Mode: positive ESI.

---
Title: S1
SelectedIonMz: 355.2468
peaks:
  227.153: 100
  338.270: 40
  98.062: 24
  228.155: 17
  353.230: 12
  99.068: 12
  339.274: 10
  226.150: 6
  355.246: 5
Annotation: Tentative composition C18H36NaO5+. This ion alone may not settle the call. Some main peaks are unassigned, so the spectrum may be mixed. Elutes at 5.2 min.

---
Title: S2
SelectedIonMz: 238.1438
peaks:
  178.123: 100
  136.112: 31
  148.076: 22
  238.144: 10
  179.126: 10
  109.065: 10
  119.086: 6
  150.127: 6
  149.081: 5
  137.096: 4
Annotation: Ion C13H20NO3+, likely [M+H]+ of C13H19NO3; structure open. Elutes at 5.4 min.
Peak formulas, by exact mass: 109.065: C7H9O+ | 119.086: C9H11+ | 136.112: C9H14N+ | 148.076: C9H10NO+ loss of C4H10O2 | 150.127: C10H16N+ loss of C3H4O3 | 178.123: C11H16NO+ loss of C2H4O2 | 238.144: precursor

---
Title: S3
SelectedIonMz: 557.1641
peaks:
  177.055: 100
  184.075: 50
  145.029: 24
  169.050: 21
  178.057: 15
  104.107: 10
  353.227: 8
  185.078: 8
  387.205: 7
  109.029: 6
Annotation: By mass alone: 169.050 C8H9O4+, 109.029 C6H5O2+, 104.107 C5H14NO+. Elutes at 5.6 min.

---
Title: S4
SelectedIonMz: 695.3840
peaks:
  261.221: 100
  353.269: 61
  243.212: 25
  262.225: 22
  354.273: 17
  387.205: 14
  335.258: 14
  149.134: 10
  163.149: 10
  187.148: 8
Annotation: Tentative composition C33H59O15+. Elutes at 5.6 min.
Peak formulas, by exact mass: 163.149: C12H19+ | 187.148: C14H19+ | 243.212: C18H27+ | 261.221: C18H29O+ | 335.258: C21H35O3+ | 353.269: C21H37O4+

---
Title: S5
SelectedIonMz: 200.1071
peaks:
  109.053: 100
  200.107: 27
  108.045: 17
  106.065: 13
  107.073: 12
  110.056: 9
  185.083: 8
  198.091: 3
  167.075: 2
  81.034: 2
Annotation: Tentatively 3-(4-methylanilino)phenol, Cc1ccc(Nc2cccc(O)c2)cc1 or a related isomer (C13H13NO, [M+H]+). Class: Benzene and substituted derivatives. Elutes at 5.6 min.
Peak formulas, by exact mass: 106.065: C7H8N+ loss of C6H6O | 107.073: C7H9N+• | 108.045: C6H6NO+ loss of C7H8 | 109.053: C6H7NO+• | 200.107: precursor

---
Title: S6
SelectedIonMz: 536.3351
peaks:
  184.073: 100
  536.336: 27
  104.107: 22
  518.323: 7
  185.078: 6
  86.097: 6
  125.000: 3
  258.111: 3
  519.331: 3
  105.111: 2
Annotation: Tentatively the lipid LPC 18:2;O (C26H50NO8P, [M+H]+). Elutes at 5.6 min.
Peak formulas, by exact mass: 86.097: C5H12N+ | 104.107: C5H14NO+ | 184.073: C5H15NO4P+ | 518.323: C26H49NO7P+ loss of H2O | 536.336: precursor

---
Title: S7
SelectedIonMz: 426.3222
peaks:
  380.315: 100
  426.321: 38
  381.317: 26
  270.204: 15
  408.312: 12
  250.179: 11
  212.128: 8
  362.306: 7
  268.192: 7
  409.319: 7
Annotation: Ion C24H44NO5+, likely [M+H]+ of C24H43NO5; structure open. Elutes at 5.9 min.
Peak formulas, by exact mass: 212.128: C11H18NO3+ | 268.192: C15H26NO3+ | 362.306: C23H40NO2+ loss of CH2O2 + H2O | 380.315: C23H42NO3+ loss of CH2O2 | 408.312: C24H42NO4+ loss of H2O | 426.321: precursor

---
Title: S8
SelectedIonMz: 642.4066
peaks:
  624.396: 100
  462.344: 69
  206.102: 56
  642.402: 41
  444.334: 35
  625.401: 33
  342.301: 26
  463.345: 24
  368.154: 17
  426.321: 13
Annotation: Ion C30H60NO13+, likely [M+H]+ of C30H59NO13; structure open. Elutes at 6.1 min.
Chance of each structure for C30H59NO13 [M+H]+: 0.14 CCCCCCCCCCCCCCC(O)C(O)C(N)C(O)C1OC(CO)C(OC2OC(CO)C(O)C(O)C2O)C(O)C1O | 0.08 CCCCCCCCCCCCCCCC(O)C(N)C(O)C1(CO)OC(OC2C(CO)OC(O)C(O)C2O)C(O)C(O)C1O | 0.06 CCCCCCCCCCCCCCC(O)C(O)C(CO)NCC1(O)OCC(O)C(OC2OC(CO)C(O)C(O)C2O)C1O | 0.72 none of these
Peak formulas, by exact mass: 206.102: C8H16NO5+ | 342.301: C20H40NO3+ | 444.334: C24H46NO6+ | 462.344: C24H48NO7+ | 624.396: C30H58NO12+ loss of H2O | 642.402: precursor

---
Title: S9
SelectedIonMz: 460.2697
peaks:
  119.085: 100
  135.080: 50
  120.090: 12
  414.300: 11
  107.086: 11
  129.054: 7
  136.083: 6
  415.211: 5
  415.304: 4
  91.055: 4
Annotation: Tentative composition C26H38NO6+. A better scan would help confirm this. Elutes at 6.3 min.
Peak formulas, by exact mass: 107.086: C8H11+ | 119.085: C9H11+ | 129.054: C6H9O3+ | 135.080: C9H11O+ | 415.211: C24H31O6+ loss of C2H7N

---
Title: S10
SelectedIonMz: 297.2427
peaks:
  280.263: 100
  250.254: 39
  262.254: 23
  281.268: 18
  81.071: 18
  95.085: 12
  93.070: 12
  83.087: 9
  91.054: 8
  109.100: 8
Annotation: Composition C18H33O3+; not identified further. A better scan would help confirm this. Some main peaks are unassigned, so the spectrum may be mixed. Elutes at 6.3 min.

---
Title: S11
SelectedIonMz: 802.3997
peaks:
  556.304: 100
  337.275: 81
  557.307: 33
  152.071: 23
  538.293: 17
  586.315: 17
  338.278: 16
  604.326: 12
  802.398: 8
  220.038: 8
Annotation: By mass alone: 152.071 C8H10NO2+. Elutes at 6.5 min.

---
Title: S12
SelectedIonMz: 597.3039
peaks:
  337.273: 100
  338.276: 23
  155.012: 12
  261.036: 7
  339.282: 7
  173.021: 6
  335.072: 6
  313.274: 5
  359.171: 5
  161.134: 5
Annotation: Tentatively the lipid LPI 18:2 (C27H49O12P, [M+H]+). Elutes at 6.6 min.
Peak formulas, by exact mass: 173.021: C3H10O6P+ | 261.036: C6H14O9P+ | 313.274: C19H37O3+ | 337.273: C21H37O3+ | 359.171: C17H27O8+

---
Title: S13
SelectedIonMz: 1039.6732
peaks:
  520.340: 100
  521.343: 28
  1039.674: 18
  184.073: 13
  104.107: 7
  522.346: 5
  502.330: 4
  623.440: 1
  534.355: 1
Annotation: Tentative composition C52H101N2O14P2+. Some main peaks are unassigned, so the spectrum may be mixed. Elutes at 6.8 min.

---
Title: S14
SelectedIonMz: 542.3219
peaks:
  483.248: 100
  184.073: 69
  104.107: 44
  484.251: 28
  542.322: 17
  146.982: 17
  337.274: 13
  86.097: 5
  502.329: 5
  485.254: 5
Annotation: Probably LPC 18:2, C26H50NO7P, as [M+Na]+. Elutes at 6.8 min.
Peak formulas, by exact mass: 86.097: C5H12N+ | 104.107: C5H14NO+ | 146.982: C2H5NaO4P+ | 337.274: C21H37O3+ | 483.248: C23H41NaO7P+ loss of C3H9N

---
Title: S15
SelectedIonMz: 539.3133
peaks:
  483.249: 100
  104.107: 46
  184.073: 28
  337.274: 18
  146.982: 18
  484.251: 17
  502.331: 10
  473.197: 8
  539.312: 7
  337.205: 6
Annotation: Tentative composition C29H48O7P+. This ion alone may not settle the call. Elutes at 6.8 min.

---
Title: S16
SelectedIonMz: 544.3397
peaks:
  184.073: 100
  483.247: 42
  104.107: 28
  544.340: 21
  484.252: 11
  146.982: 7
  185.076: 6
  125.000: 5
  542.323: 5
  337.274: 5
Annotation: Probably LPC 20:4, C28H50NO7P, as [M+H]+. Elutes at 6.9 min.
Peak formulas, by exact mass: 104.107: C5H14NO+ | 125.000: C2H6O4P+ | 184.073: C5H15NO4P+ | 337.274: C21H37O3+ | 544.340: precursor

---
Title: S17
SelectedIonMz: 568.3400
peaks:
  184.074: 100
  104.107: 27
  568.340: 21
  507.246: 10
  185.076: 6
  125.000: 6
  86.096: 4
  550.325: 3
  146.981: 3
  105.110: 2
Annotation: Probably LPC 22:6, C30H50NO7P, as [M+H]+. Elutes at 6.9 min.
Peak formulas, by exact mass: 104.107: C5H14NO+ | 125.000: C2H6O4P+ | 184.074: C5H15NO4P+ | 568.340: precursor

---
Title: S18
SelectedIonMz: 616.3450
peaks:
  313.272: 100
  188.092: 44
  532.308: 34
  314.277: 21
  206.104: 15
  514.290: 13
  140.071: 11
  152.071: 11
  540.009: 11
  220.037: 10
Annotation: Tentative composition C27H55NO12P+. A better scan would help confirm this. Elutes at 6.9 min.

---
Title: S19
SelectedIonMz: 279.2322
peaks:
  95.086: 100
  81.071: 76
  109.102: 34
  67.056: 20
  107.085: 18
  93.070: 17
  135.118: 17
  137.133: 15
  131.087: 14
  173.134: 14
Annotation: Composition C18H31O2+; not identified further. Class: Fatty Acyls. A better scan would help confirm this. Elutes at 7.1 min.
Peak formulas, by exact mass: 81.071: C6H9+ | 93.070: C7H9+ | 95.086: C7H11+ | 107.085: C8H11+ | 109.102: C8H13+ | 135.118: C10H15+ | 137.133: C10H17+

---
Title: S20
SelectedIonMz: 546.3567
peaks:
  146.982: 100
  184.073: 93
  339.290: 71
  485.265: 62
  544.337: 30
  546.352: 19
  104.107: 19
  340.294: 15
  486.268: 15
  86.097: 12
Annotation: Composition C28H53NO7P+; not identified further. Elutes at 7.1 min.

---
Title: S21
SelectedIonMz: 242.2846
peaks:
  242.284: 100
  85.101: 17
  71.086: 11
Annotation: Composition C16H36N+; not identified further. Class: Organonitrogen compounds. Elutes at 7.2 min.
Peak formulas, by exact mass: 71.086: C5H11+ | 85.101: C6H13+ | 242.284: precursor

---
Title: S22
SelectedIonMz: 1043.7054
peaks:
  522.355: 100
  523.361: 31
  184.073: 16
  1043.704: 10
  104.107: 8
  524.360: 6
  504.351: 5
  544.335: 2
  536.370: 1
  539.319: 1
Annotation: Composition C52H105N2O14P2+; not identified further. Some main peaks are unassigned, so the spectrum may be mixed. Elutes at 7.2 min.

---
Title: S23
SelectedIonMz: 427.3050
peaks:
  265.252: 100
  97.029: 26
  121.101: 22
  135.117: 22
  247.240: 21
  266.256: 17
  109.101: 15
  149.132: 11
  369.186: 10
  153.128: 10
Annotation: Tentative composition C24H43O6+. Elutes at 7.4 min.

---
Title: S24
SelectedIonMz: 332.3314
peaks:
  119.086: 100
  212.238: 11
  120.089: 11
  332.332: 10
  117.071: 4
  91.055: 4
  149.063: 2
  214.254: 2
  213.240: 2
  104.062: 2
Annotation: Likely dodecyl-[(4-ethylphenyl)methyl]-dimethylazanium, CCCCCCCCCCCC[N+](C)(C)Cc1ccc(CC)cc1 or a close isomer (C23H42N, [M]+). Class: Benzene and substituted derivatives. Elutes at 7.4 min.
Chance of each structure for C23H42N [M]+: 0.72 dodecyl-[(4-ethylphenyl)methyl]-dimethylazanium, CCCCCCCCCCCC[N+](C)(C)Cc1ccc(CC)cc1 | 0.28 none of these
Peak formulas, by exact mass: 117.071: C9H9+ | 119.086: C9H11+ | 212.238: C14H30N+ | 332.332: precursor

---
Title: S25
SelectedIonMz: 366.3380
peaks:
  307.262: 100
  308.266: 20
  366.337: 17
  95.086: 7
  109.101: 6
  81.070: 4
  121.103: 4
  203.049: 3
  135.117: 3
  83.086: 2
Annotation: Ion C23H44NO2+, likely [M]+ of C23H44NO2; structure open. Elutes at 7.5 min.
Peak formulas, by exact mass: 81.070: C6H9+ | 95.086: C7H11+ | 109.101: C8H13+ | 307.262: C20H35O2+ loss of C3H9N | 366.337: precursor

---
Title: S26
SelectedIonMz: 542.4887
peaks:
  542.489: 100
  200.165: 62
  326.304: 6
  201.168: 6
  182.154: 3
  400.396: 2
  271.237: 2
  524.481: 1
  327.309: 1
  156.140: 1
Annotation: Tentative formulas, best first: C31H64N3O4+, score 0.24. Elutes at 7.5 min.

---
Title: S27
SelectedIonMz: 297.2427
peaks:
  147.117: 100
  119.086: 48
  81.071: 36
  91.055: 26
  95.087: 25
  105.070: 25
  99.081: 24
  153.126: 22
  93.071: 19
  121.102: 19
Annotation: Ion C18H33O3+, likely [M+H]+ of C18H32O3; structure open. A better scan would help confirm this. Elutes at 7.6 min.
Peak formulas, by exact mass: 91.055: C7H7+ | 99.081: C6H11O+ | 105.070: C8H9+ | 119.086: C9H11+ | 121.102: C9H13+ | 147.117: C11H15+

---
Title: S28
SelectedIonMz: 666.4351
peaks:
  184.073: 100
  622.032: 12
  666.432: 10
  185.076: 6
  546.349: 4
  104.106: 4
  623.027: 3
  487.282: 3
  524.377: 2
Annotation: Tentatively the lipid PC 25:1;O2 (C33H64NO10P, [M+H]+). Elutes at 7.7 min.
Peak formulas, by exact mass: 184.073: C5H15NO4P+ | 666.432: precursor

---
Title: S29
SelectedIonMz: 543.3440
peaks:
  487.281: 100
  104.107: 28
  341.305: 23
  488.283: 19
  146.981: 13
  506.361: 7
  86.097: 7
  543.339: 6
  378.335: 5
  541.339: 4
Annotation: Tentative formulas, best first: C31H47N2O6+, score 0.13. Precursor loses C4H8 to 487.281. By mass alone: 104.107 C5H14NO+. Possible markers: 104.107 (choline). Elutes at 7.7 min.

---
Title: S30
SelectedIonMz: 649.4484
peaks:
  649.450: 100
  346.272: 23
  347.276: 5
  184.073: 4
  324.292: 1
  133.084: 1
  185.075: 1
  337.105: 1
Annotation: Tentative composition C36H64NaO8+. The selected precursor is its M+2 isotope peak. Elutes at 7.7 min.

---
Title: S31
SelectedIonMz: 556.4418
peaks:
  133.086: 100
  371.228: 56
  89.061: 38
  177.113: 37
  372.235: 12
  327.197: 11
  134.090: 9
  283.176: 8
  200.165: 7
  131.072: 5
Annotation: Tentatively Octaethylene glycol monododecyl ether, CCCCCCCCCCCCOCCOCCOCCOCCOCCOCCOCCOCCO or a related isomer (C28H58O9, [M+NH4]+). Class: Organooxygen compounds. Elutes at 7.8 min.
Chance of each structure for C28H58O9 [M+NH4]+: 0.65 Octaethylene glycol monododecyl ether, CCCCCCCCCCCCOCCOCCOCCOCCOCCOCCOCCOCCO | 0.35 none of these
Peak formulas, by exact mass: 89.061: C4H9O2+ | 133.086: C6H13O3+ | 177.113: C8H17O4+ | 200.165: C11H22NO2+ | 283.176: C12H27O7+ | 371.228: C16H35O9+

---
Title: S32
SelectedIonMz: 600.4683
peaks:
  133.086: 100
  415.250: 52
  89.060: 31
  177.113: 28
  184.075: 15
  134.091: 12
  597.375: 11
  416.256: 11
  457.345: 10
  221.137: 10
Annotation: Likely Polidocanol, CCCCCCCCCCCCOCCOCCOCCOCCOCCOCCOCCOCCOCCO or a close isomer (C30H62O10, [M+NH4]+). Class: Organooxygen compounds. Elutes at 7.8 min.
Chance of each structure for C30H62O10 [M+NH4]+: 0.72 Polidocanol, CCCCCCCCCCCCOCCOCCOCCOCCOCCOCCOCCOCCOCCO | 0.28 none of these
Peak formulas, by exact mass: 89.060: C4H9O2+ | 133.086: C6H13O3+ | 177.113: C8H17O4+ | 184.075: C12H10NO+

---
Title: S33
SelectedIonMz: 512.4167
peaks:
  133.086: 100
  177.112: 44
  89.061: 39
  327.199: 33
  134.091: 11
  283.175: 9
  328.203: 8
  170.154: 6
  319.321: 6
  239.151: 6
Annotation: Ion C26H58NO8+, likely [M+NH4]+ of C26H54O8; structure open. Class: Organooxygen compounds. A better scan would help confirm this. Elutes at 7.8 min.
Chance of each structure for C26H54O8 [M+NH4]+: 0.29 Dodecylheptaglycol, CCCCCCCCCCCCOCCOCCOCCOCCOCCOCCOCCO | 0.05 CCCCCCCCCCC(C)OCCOCCOCCOCCOCCOCCOCCO (in silico) | 0.66 none of these
Peak formulas, by exact mass: 133.086: C6H13O3+ | 170.154: C10H20NO+ | 177.112: C8H17O4+ | 283.175: C12H27O7+

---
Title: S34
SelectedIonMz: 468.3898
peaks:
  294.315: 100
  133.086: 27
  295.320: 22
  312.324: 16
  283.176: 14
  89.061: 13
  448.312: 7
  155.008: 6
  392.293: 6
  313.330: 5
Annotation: Tentative composition C24H54NO7+. Elutes at 7.8 min.

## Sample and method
Source given for the study: food metagenome
Acquired on: maXis
Material: food
Method: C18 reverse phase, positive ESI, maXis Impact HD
Extract: ethanol-water
Dataset: GFOP - Food - Plate1-26;28
Repository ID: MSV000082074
